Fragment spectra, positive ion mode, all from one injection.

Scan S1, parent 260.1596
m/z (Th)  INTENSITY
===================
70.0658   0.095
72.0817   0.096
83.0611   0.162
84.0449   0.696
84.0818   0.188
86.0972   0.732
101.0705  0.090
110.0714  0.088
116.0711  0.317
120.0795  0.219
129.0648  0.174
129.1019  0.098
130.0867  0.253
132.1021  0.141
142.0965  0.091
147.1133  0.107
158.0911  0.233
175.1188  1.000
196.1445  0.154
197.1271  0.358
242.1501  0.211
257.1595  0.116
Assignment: C11H22N3O4+; most likely C11H21N3O4 as [M+H]+. No structure assigned. Class: Carboxylic acids and derivatives. This scan alone may not settle the call. Elutes at 0.6 min.
Peak assignments: 197.1271: C10H17N2O2+ | 158.0911: C6H12N3O2+ | 142.0965: C6H12N3O+ | 132.1021: C6H14NO2+ | 129.0648: C5H9N2O2+ | 110.0714: C5H8N3+ | 101.0705: C4H9N2O+ | 84.0449: C4H6NO+
Candidates for C11H21N3O4 [M+H]+, with the chance of each: Gln-Leu, CC(C)CC(NC(=O)C(N)CCC(N)=O)C(=O)O (0.49) | Gln-Ile, CCC(C)C(NC(=O)C(N)CCC(N)=O)C(=O)O (0.04) | none of these (0.47)

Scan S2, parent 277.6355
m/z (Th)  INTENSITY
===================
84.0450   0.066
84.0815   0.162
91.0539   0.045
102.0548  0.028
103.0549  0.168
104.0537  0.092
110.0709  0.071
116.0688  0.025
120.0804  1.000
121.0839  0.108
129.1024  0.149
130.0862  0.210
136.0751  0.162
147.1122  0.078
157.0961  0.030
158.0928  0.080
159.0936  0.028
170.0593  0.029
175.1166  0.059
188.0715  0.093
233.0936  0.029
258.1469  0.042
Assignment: Not annotated. Elutes at 0.8 min.

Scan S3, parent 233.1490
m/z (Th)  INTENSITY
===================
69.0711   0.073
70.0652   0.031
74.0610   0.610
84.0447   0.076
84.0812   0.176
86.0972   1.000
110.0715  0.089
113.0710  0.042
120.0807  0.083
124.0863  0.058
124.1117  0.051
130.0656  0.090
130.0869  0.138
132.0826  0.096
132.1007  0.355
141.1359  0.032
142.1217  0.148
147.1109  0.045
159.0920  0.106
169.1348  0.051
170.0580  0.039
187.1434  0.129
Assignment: Best ion formula, uncertain: C10H21N2O4+. This scan alone may not settle the call. Elutes at 0.6 min.

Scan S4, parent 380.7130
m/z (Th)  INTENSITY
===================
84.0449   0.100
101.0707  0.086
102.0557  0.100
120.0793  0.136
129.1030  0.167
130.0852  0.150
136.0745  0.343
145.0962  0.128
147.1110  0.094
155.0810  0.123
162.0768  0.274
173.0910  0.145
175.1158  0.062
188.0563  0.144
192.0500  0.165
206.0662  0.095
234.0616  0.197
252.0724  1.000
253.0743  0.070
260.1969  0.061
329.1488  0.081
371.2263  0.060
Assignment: Low-mass fragments fit 173.0910 C7H13N2O3+, 155.0810 C7H11N2O2+, 145.0962 C6H13N2O2+, 101.0707 C4H9N2O+. Elutes at 0.7 min.

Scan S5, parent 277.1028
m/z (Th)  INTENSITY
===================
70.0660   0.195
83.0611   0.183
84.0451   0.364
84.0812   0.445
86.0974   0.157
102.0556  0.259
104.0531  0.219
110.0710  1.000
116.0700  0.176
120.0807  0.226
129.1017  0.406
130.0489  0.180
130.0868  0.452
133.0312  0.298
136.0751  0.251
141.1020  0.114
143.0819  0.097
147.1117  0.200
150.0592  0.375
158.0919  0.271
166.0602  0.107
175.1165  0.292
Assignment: Ion formula C10H17N2O7+; adduct and structure open. This scan alone may not settle the call. Elutes at 0.3 min.

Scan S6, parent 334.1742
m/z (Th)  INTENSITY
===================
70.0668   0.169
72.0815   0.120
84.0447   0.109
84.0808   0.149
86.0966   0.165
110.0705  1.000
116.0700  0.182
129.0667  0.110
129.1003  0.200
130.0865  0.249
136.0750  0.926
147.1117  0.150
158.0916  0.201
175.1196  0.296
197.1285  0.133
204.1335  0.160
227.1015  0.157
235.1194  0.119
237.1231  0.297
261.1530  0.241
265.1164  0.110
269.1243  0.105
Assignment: Best ion formula, uncertain: C17H24N3O4+. This spectrum alone may not be enough to confirm it. Elutes at 0.6 min.
Peak assignments: 265.1164: C13H17N2O4+ | 237.1231: C12H17N2O3+ | 235.1194: C13H17NO3+• | 227.1015: C10H15N2O4+ | 204.1335: C8H18N3O3+ | 158.0916: C6H12N3O2+ | 136.0750: C8H10NO+ | 130.0865: C6H12NO2+ | 116.0700: C5H10NO2+ | 110.0705: C5H8N3+ | 86.0966: C5H12N+ | 84.0808: C5H10N+ | 84.0447: C4H6NO+
Candidates for C17H23N3O4 [M+H]+, with the chance of each: Ala-Phe-Pro, CC(N)C(=O)NC(Cc1ccccc1)C(=O)N1CCCC1C(=O)O (0.13) | Phe-Ala-Pro, CC(NC(=O)C(N)Cc1ccccc1)C(=O)N1CCCC1C(=O)O (0.07) | none of these (0.80)

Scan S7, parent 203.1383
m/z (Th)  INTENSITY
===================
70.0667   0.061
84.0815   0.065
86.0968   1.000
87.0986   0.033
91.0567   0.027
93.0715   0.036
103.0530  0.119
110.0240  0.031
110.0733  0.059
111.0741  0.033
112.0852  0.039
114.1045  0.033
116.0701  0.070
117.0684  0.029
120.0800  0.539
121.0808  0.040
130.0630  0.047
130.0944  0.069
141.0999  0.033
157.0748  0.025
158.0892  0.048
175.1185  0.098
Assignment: C9H19N2O3+; most likely C9H18N2O3 as [M+H]+. No structure assigned. Elutes at 0.4 min.
Peak assignments: 116.0701: C5H10NO2+ | 103.0530: C8H7+ | 86.0968: C5H12N+

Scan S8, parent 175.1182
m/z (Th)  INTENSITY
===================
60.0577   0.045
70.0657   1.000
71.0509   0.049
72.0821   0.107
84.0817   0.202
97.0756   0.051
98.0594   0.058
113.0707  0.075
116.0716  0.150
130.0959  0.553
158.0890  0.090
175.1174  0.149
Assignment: Best ion formula, uncertain: C6H15N4O2+. This spectrum alone may not be enough to confirm it. Elutes at 0.3 min.
Peak assignments: 130.0959: C5H12N3O+ | 113.0707: C5H9N2O+ | 98.0594: C5H8NO+ | 97.0756: C5H9N2+ | 70.0657: C4H8N+
Candidates for C6H14N4O2 [M+H]+, with the chance of each: Arginine, NC(N)=NCCCC(N)C(=O)O (0.53) | none of these (0.47)

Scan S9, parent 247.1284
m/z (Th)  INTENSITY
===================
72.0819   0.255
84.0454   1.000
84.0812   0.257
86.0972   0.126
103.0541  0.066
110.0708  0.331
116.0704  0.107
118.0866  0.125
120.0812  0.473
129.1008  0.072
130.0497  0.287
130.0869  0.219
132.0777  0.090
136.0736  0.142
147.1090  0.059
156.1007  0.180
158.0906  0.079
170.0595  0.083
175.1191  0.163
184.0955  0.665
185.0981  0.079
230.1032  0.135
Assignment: Ion formula C10H19N2O5+; adduct and structure open. This scan alone may not settle the call. Elutes at 0.5 min.

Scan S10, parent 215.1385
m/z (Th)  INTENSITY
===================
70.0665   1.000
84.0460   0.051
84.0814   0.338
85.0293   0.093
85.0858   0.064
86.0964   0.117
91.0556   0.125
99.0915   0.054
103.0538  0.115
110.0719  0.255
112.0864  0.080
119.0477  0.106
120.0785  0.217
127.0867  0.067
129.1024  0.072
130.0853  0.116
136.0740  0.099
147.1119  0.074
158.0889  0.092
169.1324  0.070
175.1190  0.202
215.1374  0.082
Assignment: C10H19N2O3+; most likely C10H18N2O3 as [M+H]+. No structure assigned. Elutes at 0.4 min.

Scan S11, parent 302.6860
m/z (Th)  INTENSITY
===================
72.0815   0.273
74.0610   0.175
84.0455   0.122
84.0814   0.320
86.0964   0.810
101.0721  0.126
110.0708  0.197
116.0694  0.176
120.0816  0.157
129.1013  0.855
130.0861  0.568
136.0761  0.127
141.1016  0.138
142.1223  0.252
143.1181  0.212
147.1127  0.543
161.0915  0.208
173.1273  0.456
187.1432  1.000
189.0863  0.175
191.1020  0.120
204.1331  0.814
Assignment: Low-mass fragments fit 86.0964 C5H12N+. Commonly read as 86.0964 (leucine or isoleucine immonium), though other structures fit. Elutes at 0.7 min.

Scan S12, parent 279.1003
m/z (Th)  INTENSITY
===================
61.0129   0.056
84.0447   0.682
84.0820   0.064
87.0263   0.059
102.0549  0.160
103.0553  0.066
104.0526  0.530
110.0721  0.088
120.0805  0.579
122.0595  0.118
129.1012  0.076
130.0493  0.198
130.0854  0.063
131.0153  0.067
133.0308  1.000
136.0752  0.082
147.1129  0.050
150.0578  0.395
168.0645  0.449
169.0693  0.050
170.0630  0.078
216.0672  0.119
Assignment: [M+H]+ of C10H18N2O5S, probably gamma-Glutamylmethionine, CSCCC(NC(=O)CCC(N)C(=O)O)C(=O)O. Class: Carboxylic acids and derivatives. Elutes at 0.5 min.
Peak assignments: 216.0672: C9H14NO3S+ | 170.0630: C8H12NOS+ | 168.0645: C8H10NO3+ | 150.0578: C5H12NO2S+ (*NC(CCSC)C(=O)O) | 136.0752: C8H10NO+ | 133.0308: C5H9O2S+ (*C(CCSC)C(=O)O) | 131.0153: C5H7O2S+ | 130.0854: C6H12NO2+ | 130.0493: C5H8NO3+ (*C(=O)CCC(N)C(=O)O) | 122.0595: C7H8NO+ | 104.0526: C4H10NS+ | 102.0549: C4H8NO2+ (*CCC(N)C(=O)O) | 87.0263: C4H7S+ | 84.0447: C4H6NO+
Candidates for C10H18N2O5S [M+H]+, with the chance of each: gamma-Glutamylmethionine, CSCCC(NC(=O)CCC(N)C(=O)O)C(=O)O (0.78) | none of these (0.22)

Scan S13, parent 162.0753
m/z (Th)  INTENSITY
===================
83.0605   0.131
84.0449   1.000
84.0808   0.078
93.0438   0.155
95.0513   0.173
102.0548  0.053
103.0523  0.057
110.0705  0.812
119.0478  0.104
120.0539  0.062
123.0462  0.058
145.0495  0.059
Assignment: C6H12NO4+; most likely C6H11NO4 as [M+H]+. No structure assigned. Some main peaks are unassigned, so the spectrum may be mixed. Elutes at 0.3 min.

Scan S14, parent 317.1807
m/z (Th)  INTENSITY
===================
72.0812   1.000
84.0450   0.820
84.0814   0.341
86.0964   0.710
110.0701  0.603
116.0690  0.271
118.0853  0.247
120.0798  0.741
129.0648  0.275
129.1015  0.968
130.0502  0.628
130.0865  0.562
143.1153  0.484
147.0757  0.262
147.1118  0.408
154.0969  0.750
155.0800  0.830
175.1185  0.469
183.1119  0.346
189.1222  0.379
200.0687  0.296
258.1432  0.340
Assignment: Tentatively Gln-Ala-Val, CC(NC(=O)C(N)CCC(N)=O)C(=O)NC(C(=O)O)C(C)C or a related isomer (C13H24N4O5, [M+H]+). Elutes at 0.5 min.
Peak assignments: 258.1432: C11H20N3O4+ | 189.1222: C8H17N2O3+ | 183.1119: C9H15N2O2+ | 155.0800: C7H11N2O2+ | 154.0969: C7H12N3O+ | 147.0757: C5H11N2O3+ | 130.0865: C6H12NO2+ | 130.0502: C5H8NO3+ | 129.0648: C5H9N2O2+ | 118.0853: C5H12NO2+ | 110.0701: C5H8N3+ | 86.0964: C5H12N+ | 84.0450: C4H6NO+ | 72.0812: C4H10N+
Candidates for C13H24N4O5 [M+H]+, with the chance of each: Gln-Ala-Val, CC(NC(=O)C(N)CCC(N)=O)C(=O)NC(C(=O)O)C(C)C (0.54) | none of these (0.46)

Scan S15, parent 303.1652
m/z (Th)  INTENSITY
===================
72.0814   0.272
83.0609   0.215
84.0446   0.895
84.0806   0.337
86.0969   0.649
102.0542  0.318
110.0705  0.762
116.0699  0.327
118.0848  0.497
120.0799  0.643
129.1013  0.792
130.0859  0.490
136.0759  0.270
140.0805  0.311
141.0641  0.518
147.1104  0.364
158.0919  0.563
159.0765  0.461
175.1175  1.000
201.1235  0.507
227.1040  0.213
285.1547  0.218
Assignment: Tentatively Gln-Gly-Val, CC(C)C(NC(=O)CNC(=O)C(N)CCC(N)=O)C(=O)O or a related isomer (C12H22N4O5, [M+H]+). Elutes at 0.4 min.
Peak assignments: 285.1547: C12H21N4O4+ | 159.0765: C6H11N2O3+ | 158.0919: C6H12N3O2+ | 140.0805: C6H10N3O+ | 136.0759: C8H10NO+ | 130.0859: C6H12NO2+ | 118.0848: C5H12NO2+ | 116.0699: C5H10NO2+ | 110.0705: C5H8N3+ | 102.0542: C4H8NO2+ | 86.0969: C5H12N+ | 84.0806: C5H10N+ | 84.0446: C4H6NO+ | 83.0609: C4H7N2+ | 72.0814: C4H10N+
Candidates for C12H22N4O5 [M+H]+, with the chance of each: Gln-Gly-Val, CC(C)C(NC(=O)CNC(=O)C(N)CCC(N)=O)C(=O)O (0.51) | none of these (0.49)

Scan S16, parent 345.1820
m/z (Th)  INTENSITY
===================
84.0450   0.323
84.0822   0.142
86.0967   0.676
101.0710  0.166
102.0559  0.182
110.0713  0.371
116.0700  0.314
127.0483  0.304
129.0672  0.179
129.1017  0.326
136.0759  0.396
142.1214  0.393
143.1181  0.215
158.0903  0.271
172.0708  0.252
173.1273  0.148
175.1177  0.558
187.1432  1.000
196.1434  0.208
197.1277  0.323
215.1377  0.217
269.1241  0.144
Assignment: Low-mass fragments fit 116.0700 C5H10NO2+, 101.0710 C4H9N2O+, 86.0967 C5H12N+. Commonly read as 86.0967 (leucine or isoleucine immonium), though other structures fit. Elutes at 0.4 min.

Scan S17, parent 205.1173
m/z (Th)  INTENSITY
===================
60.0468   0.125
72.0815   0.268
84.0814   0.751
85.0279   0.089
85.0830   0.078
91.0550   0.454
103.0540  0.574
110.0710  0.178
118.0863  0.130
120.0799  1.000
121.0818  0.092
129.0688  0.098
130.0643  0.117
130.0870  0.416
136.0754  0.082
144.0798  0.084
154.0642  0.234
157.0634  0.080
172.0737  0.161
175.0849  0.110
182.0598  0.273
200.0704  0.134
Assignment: Low-mass fragments fit 118.0863 C5H12NO2+, 85.0279 C4H5O2+. Elutes at 0.3 min.

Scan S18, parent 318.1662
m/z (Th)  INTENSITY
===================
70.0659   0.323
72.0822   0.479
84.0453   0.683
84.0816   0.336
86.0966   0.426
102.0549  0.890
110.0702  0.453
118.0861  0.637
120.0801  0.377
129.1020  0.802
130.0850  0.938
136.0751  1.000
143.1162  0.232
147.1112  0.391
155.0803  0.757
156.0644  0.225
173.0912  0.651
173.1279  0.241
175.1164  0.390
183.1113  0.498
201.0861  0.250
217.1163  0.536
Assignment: C13H24N3O6+; most likely C13H23N3O6 as [M+H]+. No structure assigned. Elutes at 0.5 min.
Peak assignments: 217.1163: C9H17N2O4+ | 201.0861: C8H13N2O4+ | 183.1113: C9H15N2O2+ | 173.1279: C8H17N2O2+ | 173.0912: C7H13N2O3+ | 156.0644: C7H10NO3+ | 155.0803: C7H11N2O2+ | 143.1162: C7H15N2O+ | 136.0751: C8H10NO+ | 130.0850: C6H12NO2+ | 118.0861: C5H12NO2+ | 110.0702: C5H8N3+ | 102.0549: C4H8NO2+ | 86.0966: C5H12N+
Candidates for C13H23N3O6 [M+H]+, with the chance of each: Glu-Ala-Val, CC(NC(=O)C(N)CCC(=O)O)C(=O)NC(C(=O)O)C(C)C (0.12) | Ala-Glu-Val, CC(N)C(=O)NC(CCC(=O)O)C(=O)NC(C(=O)O)C(C)C (0.03) | none of these (0.85)

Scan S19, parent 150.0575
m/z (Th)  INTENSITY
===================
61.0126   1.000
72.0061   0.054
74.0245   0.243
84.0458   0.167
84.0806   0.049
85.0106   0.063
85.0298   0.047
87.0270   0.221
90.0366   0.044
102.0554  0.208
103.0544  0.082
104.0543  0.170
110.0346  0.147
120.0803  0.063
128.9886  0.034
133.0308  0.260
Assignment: Best ion formula, uncertain: C5H12NO2S+. This scan alone may not settle the call. Elutes at 0.3 min.

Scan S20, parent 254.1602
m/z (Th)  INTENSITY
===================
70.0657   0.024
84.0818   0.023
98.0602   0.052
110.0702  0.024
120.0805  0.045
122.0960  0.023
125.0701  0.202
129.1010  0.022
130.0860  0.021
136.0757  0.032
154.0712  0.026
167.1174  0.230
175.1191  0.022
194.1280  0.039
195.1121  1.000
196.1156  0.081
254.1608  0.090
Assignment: Tentatively Verpacamide A, NC(N)=NCCCC1NC(=O)C2CCCN2C1=O or a related isomer (C11H19N5O2, [M+H]+). Elutes at 0.4 min.
Peak assignments: 254.1608: precursor | 195.1121: C10H15N2O2+ | 167.1174: C9H15N2O+ | 125.0701: C6H9N2O+ | 98.0602: C5H8NO+
Candidates for C11H19N5O2 [M+H]+, with the chance of each: Verpacamide A, NC(N)=NCCCC1NC(=O)C2CCCN2C1=O (0.67) | none of these (0.33)

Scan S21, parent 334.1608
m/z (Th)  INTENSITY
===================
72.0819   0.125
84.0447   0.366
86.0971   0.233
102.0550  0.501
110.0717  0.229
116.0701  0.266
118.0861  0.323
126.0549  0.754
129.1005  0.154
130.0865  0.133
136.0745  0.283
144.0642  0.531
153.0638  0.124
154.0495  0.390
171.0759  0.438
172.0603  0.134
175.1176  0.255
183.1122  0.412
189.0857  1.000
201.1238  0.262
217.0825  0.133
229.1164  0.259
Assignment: Tentatively Ser-Glu-Val, CC(C)C(NC(=O)C(CCC(=O)O)NC(=O)C(N)CO)C(=O)O or a related isomer (C13H23N3O7, [M+H]+). Elutes at 0.4 min.
Peak assignments: 229.1164: C10H17N2O4+ | 217.0825: C11H11N3O2+• | 189.0857: C7H13N2O4+ | 183.1122: C9H15N2O2+ | 172.0603: C7H10NO4+ | 171.0759: C7H11N2O3+ | 154.0495: C7H8NO3+ | 144.0642: C6H10NO3+ | 136.0745: C8H10NO+ | 130.0865: C6H12NO2+ | 126.0549: C6H8NO2+ | 118.0861: C5H12NO2+ | 116.0701: C5H10NO2+ | 102.0550: C4H8NO2+ | 84.0447: C4H6NO+
Candidates for C13H23N3O7 [M+H]+, with the chance of each: Ser-Glu-Val, CC(C)C(NC(=O)C(CCC(=O)O)NC(=O)C(N)CO)C(=O)O (0.56) | Glu-Ser-Val, CC(C)C(NC(=O)C(CO)NC(=O)C(N)CCC(=O)O)C(=O)O (0.04) | none of these (0.40)

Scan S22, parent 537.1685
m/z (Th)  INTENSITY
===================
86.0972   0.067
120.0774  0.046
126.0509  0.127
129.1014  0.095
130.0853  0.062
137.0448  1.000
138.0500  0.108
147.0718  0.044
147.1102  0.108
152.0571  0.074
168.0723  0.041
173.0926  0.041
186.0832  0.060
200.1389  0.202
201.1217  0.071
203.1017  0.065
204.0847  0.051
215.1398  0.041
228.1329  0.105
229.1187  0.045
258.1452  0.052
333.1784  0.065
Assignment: Best ion formula, uncertain: C20H25N8O10+. Elutes at 0.4 min.
Peak assignments: 258.1452: C12H16N7+ | 229.1187: C11H13N6+ | 228.1329: C10H18N3O3+ | 204.0847: C8H14NO5+ | 203.1017: C8H15N2O4+ | 201.1217: C9H17N2O3+ | 200.1389: C9H18N3O2+ | 137.0448: C5H5N4O+ | 130.0853: C6H12NO2+

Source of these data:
Species: Mus musculus
Instrument: impact
This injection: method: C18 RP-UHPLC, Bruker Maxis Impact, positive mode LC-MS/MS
Keywords: GNPS, Metabolomics, mus musculus
